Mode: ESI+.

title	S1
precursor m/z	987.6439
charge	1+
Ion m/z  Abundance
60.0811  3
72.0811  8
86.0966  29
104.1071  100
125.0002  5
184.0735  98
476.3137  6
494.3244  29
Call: Ion formula probably C48H97N2O14P2+. Likely class: Glycerophospholipids. Confidence 0.88. It comes off at 5.8 min.
Fragment ions: 494.3244: C24H49NO7P+; 476.3137: C24H47NO6P+; 184.0735: C5H15NO4P+; 125.0002: C2H6O4P+; 104.1071: C5H14NO+; 86.0966: C5H12N+; 72.0811: C4H10N+

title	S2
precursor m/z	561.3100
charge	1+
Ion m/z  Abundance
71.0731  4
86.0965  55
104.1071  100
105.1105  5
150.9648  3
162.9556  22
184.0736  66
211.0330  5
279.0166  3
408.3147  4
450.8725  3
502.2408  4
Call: Fragments with one fitting formula: 104.1071 C5H14NO+, 86.0965 C5H12N+. No formula scored well. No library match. It comes off at 6.3 min.

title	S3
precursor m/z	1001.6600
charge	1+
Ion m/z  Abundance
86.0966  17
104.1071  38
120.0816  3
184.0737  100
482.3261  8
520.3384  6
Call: Fragments with one fitting formula: 104.1071 C5H14NO+, 86.0966 C5H12N+. No formula scored well. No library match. It comes off at 5.9 min.

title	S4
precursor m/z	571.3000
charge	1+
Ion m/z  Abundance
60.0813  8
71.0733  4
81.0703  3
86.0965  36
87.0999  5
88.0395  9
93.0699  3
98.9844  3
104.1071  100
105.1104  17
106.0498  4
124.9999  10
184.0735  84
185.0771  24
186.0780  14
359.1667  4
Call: Ion formula probably C24H48N2O11P+. Confidence 0.63. It comes off at 6.0 min.
Fragment ions: 184.0735: C5H15NO4P+; 124.9999: C2H6O4P+; 104.1071: C5H14NO+; 88.0395: C3H6NO2+; 86.0965: C5H12N+; 60.0813: C3H10N+

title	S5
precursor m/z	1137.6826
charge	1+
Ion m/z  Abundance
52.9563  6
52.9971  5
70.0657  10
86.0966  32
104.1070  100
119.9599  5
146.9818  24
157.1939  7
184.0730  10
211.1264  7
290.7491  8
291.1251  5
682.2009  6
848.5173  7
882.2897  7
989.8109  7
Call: Fragments with one fitting formula: 104.1070 C5H14NO+, 86.0966 C5H12N+, 70.0657 C4H8N+. No formula scored well. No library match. It comes off at 6.2 min.

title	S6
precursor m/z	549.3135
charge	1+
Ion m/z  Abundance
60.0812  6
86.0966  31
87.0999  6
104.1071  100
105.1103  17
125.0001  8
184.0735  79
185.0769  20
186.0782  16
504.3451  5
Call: Fragments with one fitting formula: 104.1071 C5H14NO+, 86.0966 C5H12N+, 60.0812 C3H10N+. No formula scored well. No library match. It comes off at 6.4 min.

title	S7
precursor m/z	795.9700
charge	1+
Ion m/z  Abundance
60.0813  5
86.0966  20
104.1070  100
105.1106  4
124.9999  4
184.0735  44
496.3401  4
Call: Fragments with one fitting formula: 104.1070 C5H14NO+, 86.0966 C5H12N+. No formula scored well. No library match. It comes off at 6.2 min.

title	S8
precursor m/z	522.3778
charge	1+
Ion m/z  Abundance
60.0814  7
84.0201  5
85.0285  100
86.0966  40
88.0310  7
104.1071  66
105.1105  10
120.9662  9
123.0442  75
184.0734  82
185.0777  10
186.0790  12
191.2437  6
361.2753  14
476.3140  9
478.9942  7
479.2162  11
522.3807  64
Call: Fragments with one fitting formula: 123.0442 C7H7O2+, 104.1071 C5H14NO+, 86.0966 C5H12N+, 85.0285 C4H5O2+, 60.0814 C3H10N+. No formula scored well. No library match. It comes off at 5.7 min.

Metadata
Species: Mus musculus
Acquired on: Q Exactive
Method: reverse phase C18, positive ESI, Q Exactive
Extract: methanol-water (1:1)
Material: colon
Title: ABX 3D Mouse Plates 1-16
